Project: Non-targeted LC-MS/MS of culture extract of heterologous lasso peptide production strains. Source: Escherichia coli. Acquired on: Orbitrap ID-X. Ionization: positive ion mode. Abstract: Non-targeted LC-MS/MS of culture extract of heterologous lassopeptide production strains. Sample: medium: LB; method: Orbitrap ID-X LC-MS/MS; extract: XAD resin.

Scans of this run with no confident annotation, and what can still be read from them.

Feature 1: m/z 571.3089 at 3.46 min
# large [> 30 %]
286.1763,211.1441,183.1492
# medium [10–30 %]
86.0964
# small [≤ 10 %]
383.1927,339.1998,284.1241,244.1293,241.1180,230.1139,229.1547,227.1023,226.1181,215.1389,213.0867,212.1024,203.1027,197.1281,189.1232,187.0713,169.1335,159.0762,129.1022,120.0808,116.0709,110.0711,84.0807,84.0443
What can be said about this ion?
Tentative composition C25H43N6O9+.
Assigned peaks: 286.1763: C13H24N3O4+; 244.1293: C10H18N3O4+; 230.1139: C9H16N3O4+; 229.1547: C11H21N2O3+; 211.1441: C11H19N2O2+; 189.1232: C8H17N2O3+; 187.0713: C7H11N2O4+; 183.1492: C10H19N2O+; 159.0762: C6H11N2O3+; 129.1022: C6H13N2O+; 86.0964: C5H12N+; 84.0807: C5H10N+

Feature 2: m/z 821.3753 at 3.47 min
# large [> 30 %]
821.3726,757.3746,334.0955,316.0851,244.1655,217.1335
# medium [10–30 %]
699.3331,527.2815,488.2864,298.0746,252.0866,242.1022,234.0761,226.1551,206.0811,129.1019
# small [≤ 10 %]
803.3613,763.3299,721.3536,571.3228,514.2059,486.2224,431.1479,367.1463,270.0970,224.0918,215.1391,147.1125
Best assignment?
Fragments with one fitting formula: 147.1125 C6H15N2O2+, 129.1019 C6H13N2O+. No confident formula. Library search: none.

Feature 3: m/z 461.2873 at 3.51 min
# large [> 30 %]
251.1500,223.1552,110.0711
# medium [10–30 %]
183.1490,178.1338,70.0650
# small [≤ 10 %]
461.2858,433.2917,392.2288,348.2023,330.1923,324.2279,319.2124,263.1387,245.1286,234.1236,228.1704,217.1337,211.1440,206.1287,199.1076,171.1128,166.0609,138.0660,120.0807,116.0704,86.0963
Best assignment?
Tentative composition C23H37N6O4+. Another ion of the same compound would help confirm this.
Assigned peaks: 461.2858: C23H37N6O4+ (precursor); 251.1500: C12H19N4O2+; 223.1552: C11H19N4O+; 211.1440: C11H19N2O2+; 206.1287: C11H16N3O+; 183.1490: C10H19N2O+; 178.1338: C10H16N3+; 110.0711: C5H8N3+; 86.0963: C5H12N+; 70.0650: C4H8N+

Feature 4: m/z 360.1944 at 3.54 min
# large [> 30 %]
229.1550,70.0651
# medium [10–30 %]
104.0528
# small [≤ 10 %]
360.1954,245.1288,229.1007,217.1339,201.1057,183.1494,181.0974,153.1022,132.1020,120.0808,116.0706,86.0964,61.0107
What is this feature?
C16H30N3O4S+; most likely C16H29N3O4S as [M+H]+. No structure assigned.
Assigned peaks: 360.1954: C16H30N3O4S+ (precursor); 229.1550: C11H21N2O3+; 217.1339: C13H17N2O+; 201.1057: C9H17N2OS+; 181.0974: C9H13N2O2+; 116.0706: C5H10NO2+; 104.0528: C4H10NS+; 70.0651: C4H8N+; 61.0107: C2H5S+
Structure candidates for C16H29N3O4S [M+H]+, most likely first: Met-Pro-Leu, CSCCC(N)C(=O)N1CCCC1C(=O)NC(CC(C)C)C(=O)O, p=20%; Met-Pro-Ile, CCC(C)C(NC(=O)C1CCCN1C(=O)C(N)CCSC)C(=O)O, p=17%; other, p=63%

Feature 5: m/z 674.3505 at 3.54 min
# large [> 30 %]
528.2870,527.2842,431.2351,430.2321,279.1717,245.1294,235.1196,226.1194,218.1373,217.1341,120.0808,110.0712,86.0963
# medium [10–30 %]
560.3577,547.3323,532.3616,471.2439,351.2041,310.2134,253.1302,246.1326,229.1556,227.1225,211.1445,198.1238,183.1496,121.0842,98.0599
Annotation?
Composition C32H48N7O9+; not identified further.
Assigned peaks: 471.2439: C21H35N4O8+; 310.2134: C16H28N3O3+; 253.1302: C11H17N4O3+; 245.1294: C14H17N2O2+; 235.1196: C11H15N4O2+; 229.1556: C11H21N2O3+; 226.1194: C10H16N3O3+; 217.1341: C13H17N2O+; 211.1445: C11H19N2O2+; 198.1238: C9H16N3O2+; 183.1496: C10H19N2O+; 120.0808: C8H10N+; 110.0712: C5H8N3+; 98.0599: C5H8NO+; 86.0963: C5H12N+

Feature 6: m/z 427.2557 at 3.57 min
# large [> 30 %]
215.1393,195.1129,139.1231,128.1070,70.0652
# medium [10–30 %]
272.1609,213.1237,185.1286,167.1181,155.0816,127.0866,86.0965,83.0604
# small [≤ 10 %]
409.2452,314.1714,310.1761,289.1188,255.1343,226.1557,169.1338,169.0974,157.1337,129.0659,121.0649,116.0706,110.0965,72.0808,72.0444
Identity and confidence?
C20H35N4O6+; most likely C20H34N4O6 as [M+H]+. No structure assigned.
Assigned peaks: 272.1609: C12H22N3O4+; 215.1393: C10H19N2O3+; 213.1237: C10H17N2O3+; 195.1129: C10H15N2O2+; 185.1286: C9H17N2O2+; 169.1338: C9H17N2O+; 169.0974: C8H13N2O2+; 167.1181: C9H15N2O+; 155.0816: C7H11N2O2+; 139.1231: C8H15N2+; 129.0659: C5H9N2O2+; 128.1070: C7H14NO+; 127.0866: C6H11N2O+; 86.0965: C5H12N+; 83.0604: C4H7N2+; 72.0808: C4H10N+; 70.0652: C4H8N+
Structure candidates for C20H34N4O6 [M+H]+, most likely first: CC(=O)NC(CC(C)C)C(=O)NCC(=O)N1CCCC1C(=O)NC(C(=O)O)C(C)C (in silico), p=12%; other, p=88%

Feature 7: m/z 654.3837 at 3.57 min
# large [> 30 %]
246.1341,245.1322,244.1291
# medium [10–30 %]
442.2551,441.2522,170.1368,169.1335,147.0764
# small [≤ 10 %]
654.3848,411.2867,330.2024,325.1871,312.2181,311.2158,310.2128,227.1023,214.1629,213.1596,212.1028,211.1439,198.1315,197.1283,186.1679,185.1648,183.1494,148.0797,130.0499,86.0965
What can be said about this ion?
Tentative composition C30H52N7O9+. This scan alone may not settle the call.
Assigned peaks: 654.3848: C30H52N7O9+ (precursor); 442.2551: C21H36N3O7+; 325.1871: C15H25N4O4+; 310.2128: C16H28N3O3+; 245.1322: C19H17+; 244.1291: C10H18N3O4+; 213.1596: C11H21N2O2+; 212.1028: C9H14N3O3+; 211.1439: C11H19N2O2+; 197.1283: C10H17N2O2+; 185.1648: C10H21N2O+; 183.1494: C10H19N2O+; 169.1335: C9H17N2O+; 147.0764: C5H11N2O3+; 86.0965: C5H12N+

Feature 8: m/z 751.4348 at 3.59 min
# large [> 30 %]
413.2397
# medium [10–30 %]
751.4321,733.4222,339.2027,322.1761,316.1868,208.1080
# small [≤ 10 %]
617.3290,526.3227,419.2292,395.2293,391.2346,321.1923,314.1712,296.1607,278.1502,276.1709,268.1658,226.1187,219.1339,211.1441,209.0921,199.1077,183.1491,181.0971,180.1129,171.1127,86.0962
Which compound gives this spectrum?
Mass differences fit H2O to 733.4222. Ranked ion formulas (unconfirmed): C34H63N4O14+ (score 0.18, explains 100%). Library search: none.

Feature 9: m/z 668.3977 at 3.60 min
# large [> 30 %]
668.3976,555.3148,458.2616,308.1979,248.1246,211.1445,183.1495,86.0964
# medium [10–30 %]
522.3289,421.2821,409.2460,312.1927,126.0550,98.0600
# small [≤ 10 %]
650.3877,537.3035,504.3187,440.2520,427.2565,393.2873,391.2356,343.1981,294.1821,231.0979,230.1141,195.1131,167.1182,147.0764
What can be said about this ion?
[M+H]+ of C31H53N7O9; a weak lead is CCC(C)C(N)C(=O)N1CCCC1C(=O)N1CCCC1C(=O)NC(CC(C)C)C(=O)NC(C(=O)NC(CCC(N)=O)C(=O)O)C(C)O or something close to it. Likely class: Polypeptides.
Assigned peaks: 668.3976: C31H54N7O9+ (precursor); 555.3148: C25H43N6O8+; 522.3289: C26H44N5O6+; 458.2616: C20H36N5O7+; 294.1821: C15H24N3O3+; 211.1445: C11H19N2O2+; 195.1131: C10H15N2O2+; 183.1495: C10H19N2O+; 167.1182: C9H15N2O+; 147.0764: C5H11N2O3+; 126.0550: C6H8NO2+; 98.0600: C5H8NO+; 86.0964: C5H12N+
Structure candidates for C31H53N7O9 [M+H]+, most likely first: CCC(C)C(N)C(=O)N1CCCC1C(=O)N1CCCC1C(=O)NC(CC(C)C)C(=O)NC(C(=O)NC(CCC(N)=O)C(=O)O)C(C)O, p=24%; other, p=76%

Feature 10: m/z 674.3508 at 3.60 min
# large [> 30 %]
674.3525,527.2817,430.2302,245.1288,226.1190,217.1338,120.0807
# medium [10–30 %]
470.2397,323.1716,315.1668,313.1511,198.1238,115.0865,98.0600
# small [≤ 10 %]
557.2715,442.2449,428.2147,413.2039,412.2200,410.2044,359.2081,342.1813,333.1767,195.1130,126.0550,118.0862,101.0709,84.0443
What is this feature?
[M+H]+ of C32H47N7O9; probably CC(C)C(NC(=O)C(CO)NC(=O)C(CCC(N)=O)NC(=O)C1CCCN1C(=O)C1CCCN1C(=O)C(N)Cc1ccccc1)C(=O)O or a near isomer. Likely class: Polypeptides.
Assigned peaks: 674.3525: C32H48N7O9+ (precursor); 557.2715: C27H37N6O7+; 527.2817: C23H39N6O8+; 430.2302: C18H32N5O7+; 428.2147: C18H30N5O7+; 413.2039: C18H29N4O7+; 412.2200: C18H30N5O6+; 410.2044: C18H28N5O6+; 342.1813: C19H24N3O3+; 333.1767: C13H25N4O6+; 323.1716: C15H23N4O4+; 315.1668: C13H23N4O5+; 313.1511: C13H21N4O5+; 245.1288: C14H17N2O2+; 226.1190: C10H16N3O3+; 217.1338: C13H17N2O+; 198.1238: C9H16N3O2+; 195.1130: C10H15N2O2+; 126.0550: C6H8NO2+; 120.0807: C8H10N+; 118.0862: C5H12NO2+; 115.0865: C5H11N2O+; 101.0709: C4H9N2O+; 98.0600: C5H8NO+; 84.0443: C4H6NO+
Structure candidates for C32H47N7O9 [M+H]+, most likely first: CC(C)C(NC(=O)C(CO)NC(=O)C(CCC(N)=O)NC(=O)C1CCCN1C(=O)C1CCCN1C(=O)C(N)Cc1ccccc1)C(=O)O, p=75%; other, p=25%

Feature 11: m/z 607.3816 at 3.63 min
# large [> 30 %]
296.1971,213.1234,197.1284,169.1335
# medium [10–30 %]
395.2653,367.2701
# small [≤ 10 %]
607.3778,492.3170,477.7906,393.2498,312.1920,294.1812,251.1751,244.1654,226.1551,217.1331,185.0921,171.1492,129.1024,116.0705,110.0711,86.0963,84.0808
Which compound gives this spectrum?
[M+H]+ of C30H50N6O7; a weak lead is CC(C)C(NC(=O)C1CCCN1)C(=O)NC(C(=O)NC(C(=O)N1CCCC1C(=O)N1CCCC1C(=O)O)C(C)C)C(C)C or something close to it. Likely class: Polypeptides.
Assigned peaks: 607.3778: C30H51N6O7+ (precursor); 395.2653: C20H35N4O4+; 312.1920: C15H26N3O4+; 296.1971: C15H26N3O3+; 213.1234: C10H17N2O3+; 197.1284: C10H17N2O2+; 169.1335: C9H17N2O+; 116.0705: C5H10NO2+
Structure candidates for C30H50N6O7 [M+H]+, most likely first: CC(C)C(NC(=O)C1CCCN1)C(=O)NC(C(=O)NC(C(=O)N1CCCC1C(=O)N1CCCC1C(=O)O)C(C)C)C(C)C, p=64%; CC(C)C(N)C(=O)N1CCCC1C(=O)NC(C(=O)NC(C(=O)N1CCCC1C(=O)N1CCCC1C(=O)O)C(C)C)C(C)C (in silico), p=4%; other, p=32%

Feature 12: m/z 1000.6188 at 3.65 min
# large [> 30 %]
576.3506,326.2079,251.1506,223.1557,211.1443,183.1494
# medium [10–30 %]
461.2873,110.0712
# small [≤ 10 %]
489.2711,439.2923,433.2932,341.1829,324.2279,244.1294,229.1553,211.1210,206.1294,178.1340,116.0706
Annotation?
Fragments with one fitting formula: 116.0706 C5H10NO2+, 110.0712 C5H8N3+. Commonly read as 110.0712 (histidine immonium), though other structures fit. No confident formula. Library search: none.

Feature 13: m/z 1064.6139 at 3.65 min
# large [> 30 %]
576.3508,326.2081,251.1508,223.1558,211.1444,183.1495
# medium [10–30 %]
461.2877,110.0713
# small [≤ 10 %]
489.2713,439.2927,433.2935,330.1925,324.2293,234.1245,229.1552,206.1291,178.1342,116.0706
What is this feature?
Fragments with one fitting formula: 116.0706 C5H10NO2+, 110.0713 C5H8N3+. No confident formula. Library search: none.

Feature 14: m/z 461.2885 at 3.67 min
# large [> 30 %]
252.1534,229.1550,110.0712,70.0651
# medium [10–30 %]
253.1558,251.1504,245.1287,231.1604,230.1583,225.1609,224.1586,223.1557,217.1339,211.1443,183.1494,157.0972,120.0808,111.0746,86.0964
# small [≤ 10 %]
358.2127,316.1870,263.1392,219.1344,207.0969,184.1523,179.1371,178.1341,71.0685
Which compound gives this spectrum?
Fragments with one fitting formula: 157.0972 C7H13N2O2+, 120.0808 C8H10N+, 110.0712 C5H8N3+, 86.0964 C5H12N+, 70.0651 C4H8N+. Commonly read as 110.0712 (histidine immonium), 86.0964 (leucine or isoleucine immonium), 70.0651 (proline immonium), though other structures fit. No confident formula. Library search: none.

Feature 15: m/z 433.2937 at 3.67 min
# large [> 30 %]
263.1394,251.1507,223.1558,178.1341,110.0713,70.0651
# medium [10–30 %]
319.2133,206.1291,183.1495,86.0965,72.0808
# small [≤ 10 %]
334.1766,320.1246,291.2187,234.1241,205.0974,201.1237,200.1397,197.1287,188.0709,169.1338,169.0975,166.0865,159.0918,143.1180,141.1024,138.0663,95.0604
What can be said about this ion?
Fragments with one fitting formula: 141.1024 C7H13N2O+, 110.0713 C5H8N3+, 86.0965 C5H12N+, 72.0808 C4H10N+, 70.0651 C4H8N+. Commonly read as 110.0713 (histidine immonium), 70.0651 (proline immonium), though other structures fit. No confident formula. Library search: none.
